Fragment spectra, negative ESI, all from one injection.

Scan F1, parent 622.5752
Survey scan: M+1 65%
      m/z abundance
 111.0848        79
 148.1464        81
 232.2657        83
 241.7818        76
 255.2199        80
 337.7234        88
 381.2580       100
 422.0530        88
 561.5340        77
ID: Best ion formula, uncertain: C39H76NO4-. This scan alone may not settle the call. Some main peaks are unassigned, so the spectrum may be mixed. tR 9.2 min. CE 35.

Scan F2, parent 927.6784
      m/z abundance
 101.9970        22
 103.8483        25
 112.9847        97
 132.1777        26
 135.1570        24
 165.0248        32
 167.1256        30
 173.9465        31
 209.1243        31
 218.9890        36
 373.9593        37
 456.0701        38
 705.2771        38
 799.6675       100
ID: Best ion formula, uncertain: C49H97N2NaO10P-. Another ion of the same compound would help confirm this. The spectrum may be mixed. tR 9.2 min. CE 35.

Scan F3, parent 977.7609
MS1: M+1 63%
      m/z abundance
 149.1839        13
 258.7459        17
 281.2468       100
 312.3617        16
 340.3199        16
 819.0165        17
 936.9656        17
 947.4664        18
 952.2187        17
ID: Best ion formula, uncertain: C65H101O6-. tR 9.2 min. CE 35.

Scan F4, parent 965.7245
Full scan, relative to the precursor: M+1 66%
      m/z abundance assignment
 137.0963         6 C9H13O-
 153.0911        10 C9H13O2-
 179.1066        12 C11H15O2-
 197.1169         6 C11H17O3-
 255.2314        89 C16H31O2-
 281.2468       100 C18H33O2-
 289.1788         7 C18H25O3-
 307.1905         6 C18H27O4-
 537.3758         7 C31H53O7-
 667.0250         6
 773.6266         9 C48H85O7-
 775.9273         6
 801.6219        29 C49H85O8-
 901.7063        11 C55H97O9-
ID: Best ion formula, uncertain: C56H101O12-. tR 9.3 min. CE 35.

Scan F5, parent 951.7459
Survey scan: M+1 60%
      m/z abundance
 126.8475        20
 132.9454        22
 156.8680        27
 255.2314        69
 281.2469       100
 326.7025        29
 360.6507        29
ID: Best ion formula, uncertain: C56H101O11-. tR 9.3 min. CE 35.

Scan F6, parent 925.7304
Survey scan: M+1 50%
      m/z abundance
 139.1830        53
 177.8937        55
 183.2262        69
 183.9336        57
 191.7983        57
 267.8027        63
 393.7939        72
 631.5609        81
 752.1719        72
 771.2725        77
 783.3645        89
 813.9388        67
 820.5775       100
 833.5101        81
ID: Best ion formula, uncertain: C61H97O6-. This scan alone may not settle the call. Some main peaks are unassigned, so the spectrum may be mixed. tR 9.3 min. CE 35.

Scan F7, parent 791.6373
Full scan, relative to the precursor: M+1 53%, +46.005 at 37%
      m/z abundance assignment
 125.0964        18 C8H13O-
 259.2467        12
 281.2462        13 C18H33O2-
 283.2628        31 C18H35O2-
 377.1250        13
 381.0375        12
 434.7454        13
 527.3928        16 C30H55O7-
 627.5181        37 C37H71O7-
 655.5488       100 C39H75O7-
 664.5601        12
 745.4005        39
 745.5983        72 C46H81O7-
 791.6360        40 C48H87O8- precursor
ID: Likely formula C48H88O8 ([M-H]-, ion C48H87O8-). Likely class: Glycerolipids. This scan alone may not settle the call. tR 9.3 min. CE 35.

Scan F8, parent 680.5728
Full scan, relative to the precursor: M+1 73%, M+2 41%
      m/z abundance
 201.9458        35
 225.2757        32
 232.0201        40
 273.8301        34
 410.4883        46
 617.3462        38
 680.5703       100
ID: Reads as inorganic or metal-containing ion. This scan alone may not settle the call. tR 9.3 min. CE 35.

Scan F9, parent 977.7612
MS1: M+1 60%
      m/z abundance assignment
  98.0877        10
 100.0830        11
 238.8167        17
 281.2314        19
 281.2468       100 C18H33O2-
 574.9203        17
ID: Best ion formula, uncertain: C65H101O6-. tR 9.3 min. CE 35.

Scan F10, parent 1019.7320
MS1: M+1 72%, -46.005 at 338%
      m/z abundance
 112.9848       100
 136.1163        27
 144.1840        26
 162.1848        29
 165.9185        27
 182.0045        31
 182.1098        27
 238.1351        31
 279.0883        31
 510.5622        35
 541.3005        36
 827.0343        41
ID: Best ion formula, uncertain: C59H103O13-. Another ion of the same compound would help confirm this. Some main peaks are unassigned, so the spectrum may be mixed. tR 9.3 min. CE 35.

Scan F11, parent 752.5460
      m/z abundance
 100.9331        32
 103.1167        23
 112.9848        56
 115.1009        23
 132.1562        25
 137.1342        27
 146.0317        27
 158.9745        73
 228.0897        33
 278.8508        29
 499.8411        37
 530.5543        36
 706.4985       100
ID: Mass differences fit C2H6O to 706.4985. tR 9.4 min. CE 35.

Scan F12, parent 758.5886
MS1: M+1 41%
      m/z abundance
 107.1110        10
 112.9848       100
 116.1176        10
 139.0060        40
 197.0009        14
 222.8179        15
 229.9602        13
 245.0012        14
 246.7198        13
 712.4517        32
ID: Ion formula C44H81NNaO7-; adduct and structure open. Another ion of the same compound would help confirm this. Some main peaks are unassigned, so the spectrum may be mixed. tR 9.4 min. CE 35.

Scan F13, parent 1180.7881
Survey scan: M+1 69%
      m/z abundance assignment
 131.0883         8
 187.8153         8
 203.9846         8
 221.0659         8 C8H13O7-
 228.7652         8
 303.6986         9
 350.0209         8
 369.3169         9 C26H41O-
 393.3705         8 C26H49O2-
 595.5045        10
 648.6293        10
 655.1694         9
 820.5855         8
1134.7822       100 C60H112NO18-
ID: Best ion formula, uncertain: C61H114NO20-. This scan alone may not settle the call. tR 9.4 min. CE 35.

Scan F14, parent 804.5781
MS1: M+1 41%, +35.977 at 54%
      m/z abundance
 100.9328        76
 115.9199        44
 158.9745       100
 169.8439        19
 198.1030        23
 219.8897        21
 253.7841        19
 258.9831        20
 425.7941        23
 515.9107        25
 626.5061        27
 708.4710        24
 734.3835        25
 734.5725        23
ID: Best ion formula, uncertain: C42H82ClF3NO7-. Another ion of the same compound would help confirm this. Some main peaks are unassigned, so the spectrum may be mixed. tR 9.4 min. CE 35.

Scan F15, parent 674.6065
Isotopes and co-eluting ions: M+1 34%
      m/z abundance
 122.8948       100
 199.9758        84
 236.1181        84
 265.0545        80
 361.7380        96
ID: Reads as inorganic or metal-containing ion. tR 9.4 min. CE 35.

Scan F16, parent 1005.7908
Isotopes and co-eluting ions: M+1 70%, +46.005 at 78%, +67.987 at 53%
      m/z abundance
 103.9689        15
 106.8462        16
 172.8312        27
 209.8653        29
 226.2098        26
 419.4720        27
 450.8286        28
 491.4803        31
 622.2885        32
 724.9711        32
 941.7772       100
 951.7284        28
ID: Best ion formula, uncertain: C67H105O6-. This scan alone may not settle the call. Some main peaks are unassigned, so the spectrum may be mixed. tR 9.4 min. CE 35.

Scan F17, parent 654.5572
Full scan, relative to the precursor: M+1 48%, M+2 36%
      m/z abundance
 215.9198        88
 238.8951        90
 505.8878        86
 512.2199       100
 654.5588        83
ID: Reads as inorganic or metal-containing ion. tR 9.4 min. CE 35.

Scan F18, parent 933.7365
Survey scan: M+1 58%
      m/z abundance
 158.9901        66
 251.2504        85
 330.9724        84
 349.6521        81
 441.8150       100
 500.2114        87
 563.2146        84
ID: Best ion formula, uncertain: C56H101O10-. This scan alone may not settle the call. Some main peaks are unassigned, so the spectrum may be mixed. tR 9.4 min. CE 35.

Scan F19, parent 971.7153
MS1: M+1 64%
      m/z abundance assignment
 104.9396        16
 120.1050        19
 190.9268        23
 200.1505        24
 211.0625        30
 213.0912        27 C14H13O2-
 255.2312        67 C16H31O2-
 269.1892        32
 281.2466       100
 313.1786        47
 331.1884        78
 445.2480        28
 907.7008        58 C55H96NaO8-
 925.6953        43
ID: Best ion formula, uncertain: C56H100NaO11-. Another ion of the same compound would help confirm this. tR 9.4 min. CE 35.

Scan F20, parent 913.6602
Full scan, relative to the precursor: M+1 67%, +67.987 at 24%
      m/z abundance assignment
  95.8920         4
  97.9071         3
 102.0595         4
 112.9849        13 C2H2NaO4-
 130.1671         6
 234.1031         6
 338.6831         6
 498.0502         6
 687.8145         7
 777.5441        33
 785.6443         8
 867.5982       100 C47H89NaO10P-
ID: Best ion formula, uncertain: C48H95N2NaO10P-. Another ion of the same compound would help confirm this. tR 9.4 min. CE 35.

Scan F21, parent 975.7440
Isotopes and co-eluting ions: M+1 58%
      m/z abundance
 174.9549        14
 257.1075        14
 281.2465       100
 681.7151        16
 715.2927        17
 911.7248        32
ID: Best ion formula, uncertain: C58H101O11-. What was isolated is the M+2 isotope of that ion. tR 9.4 min. CE 35.

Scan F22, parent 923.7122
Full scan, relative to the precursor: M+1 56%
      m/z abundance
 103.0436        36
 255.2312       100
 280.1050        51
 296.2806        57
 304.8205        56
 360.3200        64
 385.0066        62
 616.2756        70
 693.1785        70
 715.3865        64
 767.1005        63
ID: Best ion formula, uncertain: C61H95O6-. Some main peaks are unassigned, so the spectrum may be mixed. tR 9.4 min. CE 35.

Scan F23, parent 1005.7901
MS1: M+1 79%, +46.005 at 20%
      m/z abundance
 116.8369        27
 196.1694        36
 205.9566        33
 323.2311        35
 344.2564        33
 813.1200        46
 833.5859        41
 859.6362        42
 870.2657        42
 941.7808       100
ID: Best ion formula, uncertain: C67H105O6-. This scan alone may not settle the call. Some main peaks are unassigned, so the spectrum may be mixed. tR 9.4 min. CE 35.

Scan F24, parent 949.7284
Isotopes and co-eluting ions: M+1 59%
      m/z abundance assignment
  97.8757        14
 121.0182        16
 255.2314       100 C16H31O2-
 281.2466        70 C18H33O2-
 637.0925        22
 649.1864        21
 885.7139        32 C55H97O8-
 924.6700        28
ID: Best ion formula, uncertain: C56H101O11-. Likely class: Glycerolipids. This scan alone may not settle the call. tR 9.5 min. CE 35.

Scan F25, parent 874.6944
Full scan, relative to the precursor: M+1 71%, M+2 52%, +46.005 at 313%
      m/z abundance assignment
  99.1130        10
 112.0166        12
 112.9848        59
 168.0417        18
 287.8168        19
 301.0149        21
 363.4377        17
 631.8939        18
 814.6773        37 C47H92NO9-
 828.6884       100 C48H94NO9-
ID: Best ion formula, uncertain: C49H96NO11-. This scan alone may not settle the call. tR 9.5 min. CE 35.

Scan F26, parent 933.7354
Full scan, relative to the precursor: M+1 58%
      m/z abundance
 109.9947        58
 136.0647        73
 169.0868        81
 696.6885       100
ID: Best ion formula, uncertain: C56H101O10-. This scan alone may not settle the call. tR 9.5 min. CE 35.

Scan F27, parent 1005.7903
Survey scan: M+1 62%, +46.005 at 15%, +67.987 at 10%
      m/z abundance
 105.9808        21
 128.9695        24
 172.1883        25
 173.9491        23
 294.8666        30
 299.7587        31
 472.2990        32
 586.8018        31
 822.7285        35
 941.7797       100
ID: Best ion formula, uncertain: C67H105O6-. This scan alone may not settle the call. Some main peaks are unassigned, so the spectrum may be mixed. tR 9.5 min. CE 35.

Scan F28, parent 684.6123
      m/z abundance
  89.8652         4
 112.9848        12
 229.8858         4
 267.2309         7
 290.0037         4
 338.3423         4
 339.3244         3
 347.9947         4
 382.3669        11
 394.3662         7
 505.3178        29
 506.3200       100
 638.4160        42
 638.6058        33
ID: Best ion formula, uncertain: C41H82NO6-. This scan alone may not settle the call. Some main peaks are unassigned, so the spectrum may be mixed. The spectrum may be mixed. tR 9.5 min. CE 35.

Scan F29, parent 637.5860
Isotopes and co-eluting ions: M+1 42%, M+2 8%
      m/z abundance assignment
  93.0932        11
 120.9829        10
 213.1334        10
 336.3257        29 C22H42NO-
 336.3535        10
 362.9785        10
 364.3570        10 C24H46NO-
 425.9341        10
 562.5540        12 C37H72NO2-
 594.5817       100 C38H76NO3-
ID: Best ion formula, uncertain: C39H77N2O4-. This scan alone may not settle the call. tR 9.5 min. CE 35.

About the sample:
Source: Homo sapiens
Instrument: Obitrap ID-X Tribrid
Run details: method: HILIC, negative ESI, metabolomics; decomposition stage: Fresh; time: 2-10 days (fresh, pre-placement); material: tibial bone; clinical group: deceased body donor
Project: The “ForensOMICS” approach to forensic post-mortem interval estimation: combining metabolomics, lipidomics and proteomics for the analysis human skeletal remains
